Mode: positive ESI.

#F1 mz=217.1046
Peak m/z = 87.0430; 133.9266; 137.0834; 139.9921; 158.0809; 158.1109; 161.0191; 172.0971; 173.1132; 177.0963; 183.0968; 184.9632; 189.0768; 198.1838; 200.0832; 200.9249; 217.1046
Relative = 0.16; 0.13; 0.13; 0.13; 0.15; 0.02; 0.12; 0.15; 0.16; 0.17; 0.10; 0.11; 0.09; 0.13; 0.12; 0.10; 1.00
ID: Losses from the precursor: CO2 to 173.1132. By mass alone: 87.0430 C4H7O2+. No formula scored well. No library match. tR 476 s.

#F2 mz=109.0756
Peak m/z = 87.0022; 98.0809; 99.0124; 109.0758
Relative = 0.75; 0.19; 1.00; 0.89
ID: Ion formula probably C6H9N2+. May be an in-source fragment. tR 484 s.

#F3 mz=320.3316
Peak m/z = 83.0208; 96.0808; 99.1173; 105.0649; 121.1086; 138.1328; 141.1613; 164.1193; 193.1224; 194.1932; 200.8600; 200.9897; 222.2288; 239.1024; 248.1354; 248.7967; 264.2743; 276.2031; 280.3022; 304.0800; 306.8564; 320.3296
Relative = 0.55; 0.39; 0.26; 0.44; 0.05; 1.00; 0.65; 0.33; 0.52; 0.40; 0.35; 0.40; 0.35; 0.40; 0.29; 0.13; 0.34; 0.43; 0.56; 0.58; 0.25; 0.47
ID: By mass alone: 105.0649 C3H9N2O2+, 99.1173 C7H15+. No formula scored well. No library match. tR 488 s.

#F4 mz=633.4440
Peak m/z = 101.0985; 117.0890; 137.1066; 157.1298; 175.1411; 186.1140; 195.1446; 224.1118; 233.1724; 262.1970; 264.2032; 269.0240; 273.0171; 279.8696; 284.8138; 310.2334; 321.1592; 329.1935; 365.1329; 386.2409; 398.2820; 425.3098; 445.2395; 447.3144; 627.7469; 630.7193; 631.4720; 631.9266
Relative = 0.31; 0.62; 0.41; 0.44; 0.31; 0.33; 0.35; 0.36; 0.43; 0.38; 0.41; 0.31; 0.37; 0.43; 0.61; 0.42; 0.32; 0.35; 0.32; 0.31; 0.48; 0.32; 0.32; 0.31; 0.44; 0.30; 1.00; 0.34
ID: No formula scored well. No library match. tR 490 s.

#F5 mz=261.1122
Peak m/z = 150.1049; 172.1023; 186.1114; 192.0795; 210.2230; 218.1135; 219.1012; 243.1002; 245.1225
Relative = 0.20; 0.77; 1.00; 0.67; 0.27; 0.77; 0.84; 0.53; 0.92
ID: Losses from the precursor: H2O to 243.1002, C2H2O to 219.1012. No formula scored well. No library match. tR 505 s.

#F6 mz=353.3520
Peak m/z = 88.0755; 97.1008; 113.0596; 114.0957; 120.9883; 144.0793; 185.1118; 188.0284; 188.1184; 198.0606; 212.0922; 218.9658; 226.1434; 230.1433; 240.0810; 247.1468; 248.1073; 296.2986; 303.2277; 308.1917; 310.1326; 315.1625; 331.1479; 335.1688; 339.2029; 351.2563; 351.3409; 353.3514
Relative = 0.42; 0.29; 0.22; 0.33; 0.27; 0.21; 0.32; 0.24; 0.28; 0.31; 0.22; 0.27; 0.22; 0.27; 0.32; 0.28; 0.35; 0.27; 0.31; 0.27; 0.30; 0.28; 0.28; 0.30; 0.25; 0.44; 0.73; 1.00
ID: By mass alone: 97.1008 C7H13+, 88.0755 C4H10NO+. No formula scored well. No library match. tR 532 s.

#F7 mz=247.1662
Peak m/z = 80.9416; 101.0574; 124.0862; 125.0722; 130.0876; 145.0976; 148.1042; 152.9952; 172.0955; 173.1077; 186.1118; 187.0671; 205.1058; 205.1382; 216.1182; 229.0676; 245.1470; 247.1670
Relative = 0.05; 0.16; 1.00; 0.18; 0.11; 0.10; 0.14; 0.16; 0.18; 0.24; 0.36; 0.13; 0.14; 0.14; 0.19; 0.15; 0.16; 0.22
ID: The ion at 124.0862 would be the monomer if this is a proton-bound dimer. By mass alone: 130.0876 C6H12NO2+. No formula scored well. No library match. tR 542 s.

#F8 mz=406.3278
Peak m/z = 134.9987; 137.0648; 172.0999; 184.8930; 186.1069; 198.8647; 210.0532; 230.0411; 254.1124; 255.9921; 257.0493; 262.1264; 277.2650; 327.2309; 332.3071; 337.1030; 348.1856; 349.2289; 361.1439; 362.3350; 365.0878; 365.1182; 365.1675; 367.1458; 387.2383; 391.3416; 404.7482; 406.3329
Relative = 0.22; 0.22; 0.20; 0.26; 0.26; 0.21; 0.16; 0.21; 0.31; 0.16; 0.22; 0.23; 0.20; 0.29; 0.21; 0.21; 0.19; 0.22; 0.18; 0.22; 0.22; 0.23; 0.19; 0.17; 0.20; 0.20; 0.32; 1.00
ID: Ion formula probably C23H45NNaO3+. This ion alone may not settle the call. Some main peaks are unassigned, so the spectrum may be mixed. tR 571 s.

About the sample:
Organism: Homo sapiens
Instrument: maXis (Bruker Daltonics maXis series)
Preparation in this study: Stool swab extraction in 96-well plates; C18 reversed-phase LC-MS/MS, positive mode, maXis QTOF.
Material: human stool
Project: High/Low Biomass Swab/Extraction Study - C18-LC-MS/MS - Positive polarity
